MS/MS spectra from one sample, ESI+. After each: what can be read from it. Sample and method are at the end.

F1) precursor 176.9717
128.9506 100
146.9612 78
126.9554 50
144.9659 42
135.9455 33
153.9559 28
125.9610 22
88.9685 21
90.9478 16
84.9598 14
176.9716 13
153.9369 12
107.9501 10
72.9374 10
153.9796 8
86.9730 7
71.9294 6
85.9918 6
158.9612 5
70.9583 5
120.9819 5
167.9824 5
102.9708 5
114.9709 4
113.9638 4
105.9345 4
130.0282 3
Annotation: Reads as inorganic or metal-containing ion. tR 1023 s.

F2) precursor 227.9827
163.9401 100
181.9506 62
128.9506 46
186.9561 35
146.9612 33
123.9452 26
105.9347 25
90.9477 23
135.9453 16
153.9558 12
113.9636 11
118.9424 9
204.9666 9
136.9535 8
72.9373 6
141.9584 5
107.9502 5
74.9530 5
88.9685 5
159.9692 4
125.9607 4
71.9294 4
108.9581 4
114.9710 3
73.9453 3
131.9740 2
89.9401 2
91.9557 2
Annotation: Reads as inorganic or metal-containing ion. tR 1030 s.

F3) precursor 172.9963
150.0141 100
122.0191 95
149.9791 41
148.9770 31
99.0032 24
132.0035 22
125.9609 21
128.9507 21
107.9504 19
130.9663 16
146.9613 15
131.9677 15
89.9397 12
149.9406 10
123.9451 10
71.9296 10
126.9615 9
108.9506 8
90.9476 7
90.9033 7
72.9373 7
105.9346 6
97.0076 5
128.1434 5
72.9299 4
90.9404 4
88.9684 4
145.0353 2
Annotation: Reads as inorganic or metal-containing ion. tR 1033 s.

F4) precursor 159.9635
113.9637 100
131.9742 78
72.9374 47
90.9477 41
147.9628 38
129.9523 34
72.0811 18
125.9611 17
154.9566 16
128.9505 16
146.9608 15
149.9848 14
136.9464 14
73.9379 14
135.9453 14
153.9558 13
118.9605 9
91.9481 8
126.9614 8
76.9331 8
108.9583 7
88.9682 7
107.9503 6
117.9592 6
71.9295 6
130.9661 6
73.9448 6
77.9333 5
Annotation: Reads as inorganic or metal-containing ion. tR 1031 s.

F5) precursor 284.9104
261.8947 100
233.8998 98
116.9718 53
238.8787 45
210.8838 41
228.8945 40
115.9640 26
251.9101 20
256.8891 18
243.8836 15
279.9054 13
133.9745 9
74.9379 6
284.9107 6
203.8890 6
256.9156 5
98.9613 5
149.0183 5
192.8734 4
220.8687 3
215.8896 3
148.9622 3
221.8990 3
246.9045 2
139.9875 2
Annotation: Reads as inorganic or metal-containing ion. tR 1012 s.

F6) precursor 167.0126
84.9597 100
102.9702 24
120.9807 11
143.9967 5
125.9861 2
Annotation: Reads as inorganic or metal-containing ion. tR 1019 s.

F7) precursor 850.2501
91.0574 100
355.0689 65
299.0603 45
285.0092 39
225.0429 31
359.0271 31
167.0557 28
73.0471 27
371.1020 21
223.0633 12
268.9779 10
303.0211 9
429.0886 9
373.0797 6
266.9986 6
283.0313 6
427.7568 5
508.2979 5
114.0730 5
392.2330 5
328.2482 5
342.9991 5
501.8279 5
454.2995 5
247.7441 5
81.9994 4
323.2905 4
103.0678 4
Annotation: Reads as siloxane background ion. tR 954 s.

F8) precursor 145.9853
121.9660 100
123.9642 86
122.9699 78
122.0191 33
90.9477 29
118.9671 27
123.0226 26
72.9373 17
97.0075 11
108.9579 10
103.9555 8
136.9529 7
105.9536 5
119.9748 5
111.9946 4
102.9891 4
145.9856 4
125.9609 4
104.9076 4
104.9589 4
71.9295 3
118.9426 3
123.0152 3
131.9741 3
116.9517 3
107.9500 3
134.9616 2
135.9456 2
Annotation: Reads as inorganic or metal-containing ion. tR 1026 s.

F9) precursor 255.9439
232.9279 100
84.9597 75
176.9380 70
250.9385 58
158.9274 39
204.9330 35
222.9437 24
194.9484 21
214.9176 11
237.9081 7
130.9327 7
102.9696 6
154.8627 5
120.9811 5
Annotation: Reads as inorganic or metal-containing ion. tR 1025 s.

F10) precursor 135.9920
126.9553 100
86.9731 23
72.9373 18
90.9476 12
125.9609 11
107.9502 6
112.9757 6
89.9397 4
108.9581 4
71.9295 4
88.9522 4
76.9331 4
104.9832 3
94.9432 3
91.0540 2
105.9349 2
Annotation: Reads as inorganic or metal-containing ion. tR 1025 s.

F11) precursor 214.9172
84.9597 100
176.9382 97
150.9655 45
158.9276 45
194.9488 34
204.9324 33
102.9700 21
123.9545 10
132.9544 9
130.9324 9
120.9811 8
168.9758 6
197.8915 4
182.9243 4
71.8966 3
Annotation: Reads as inorganic or metal-containing ion. tR 1023 s.

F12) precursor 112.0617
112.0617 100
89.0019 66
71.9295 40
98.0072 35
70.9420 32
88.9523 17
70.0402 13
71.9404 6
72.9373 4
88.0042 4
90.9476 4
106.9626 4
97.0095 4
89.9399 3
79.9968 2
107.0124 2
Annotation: Best ion formula, uncertain: C3H6N5+. Some main peaks are unassigned, so the spectrum may be mixed. tR 1032 s.

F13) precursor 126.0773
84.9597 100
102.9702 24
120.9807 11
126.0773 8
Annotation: Reads as inorganic or metal-containing ion. tR 1030 s.

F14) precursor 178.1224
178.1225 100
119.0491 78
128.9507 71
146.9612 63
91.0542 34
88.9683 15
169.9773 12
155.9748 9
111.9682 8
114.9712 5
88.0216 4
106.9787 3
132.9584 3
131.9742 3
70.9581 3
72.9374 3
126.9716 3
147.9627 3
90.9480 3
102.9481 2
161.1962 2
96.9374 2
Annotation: Best ion formula, uncertain: C11H16NO+. This spectrum alone may not be enough to confirm it. tR 1028 s.

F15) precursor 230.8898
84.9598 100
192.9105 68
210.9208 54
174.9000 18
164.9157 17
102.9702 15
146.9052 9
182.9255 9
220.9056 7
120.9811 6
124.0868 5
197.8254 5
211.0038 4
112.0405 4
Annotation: Reads as inorganic or metal-containing ion. tR 1024 s.

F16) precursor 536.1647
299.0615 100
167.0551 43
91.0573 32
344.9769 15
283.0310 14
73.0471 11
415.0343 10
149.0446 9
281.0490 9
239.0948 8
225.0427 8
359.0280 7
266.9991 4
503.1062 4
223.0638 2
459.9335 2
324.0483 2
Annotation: Reads as siloxane background ion. tR 956 s.

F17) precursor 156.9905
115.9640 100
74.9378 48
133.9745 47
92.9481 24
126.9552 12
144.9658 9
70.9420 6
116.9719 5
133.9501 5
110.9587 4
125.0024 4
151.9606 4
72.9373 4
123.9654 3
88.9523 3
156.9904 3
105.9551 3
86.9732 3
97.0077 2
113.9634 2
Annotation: Reads as inorganic or metal-containing ion. tR 1029 s.

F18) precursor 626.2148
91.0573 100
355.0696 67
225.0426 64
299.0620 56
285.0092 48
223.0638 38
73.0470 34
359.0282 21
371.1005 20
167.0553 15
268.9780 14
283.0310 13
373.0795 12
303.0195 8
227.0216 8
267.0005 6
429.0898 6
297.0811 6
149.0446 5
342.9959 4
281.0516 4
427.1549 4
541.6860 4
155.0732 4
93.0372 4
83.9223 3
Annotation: Reads as siloxane background ion. tR 933 s.

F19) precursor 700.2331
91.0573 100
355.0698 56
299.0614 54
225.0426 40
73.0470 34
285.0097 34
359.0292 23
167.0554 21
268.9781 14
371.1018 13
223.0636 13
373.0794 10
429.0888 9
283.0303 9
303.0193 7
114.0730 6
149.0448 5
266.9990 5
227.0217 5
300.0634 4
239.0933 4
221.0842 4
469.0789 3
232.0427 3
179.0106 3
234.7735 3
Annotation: Reads as siloxane background ion. tR 971 s.

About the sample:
Mass spectrometer: Q Exactive
Method: Q Exactive, Scherzo column
Run type: standard
Material: leucinostatin A and B authentic standard
Title: Fungal symbiont annotation validation
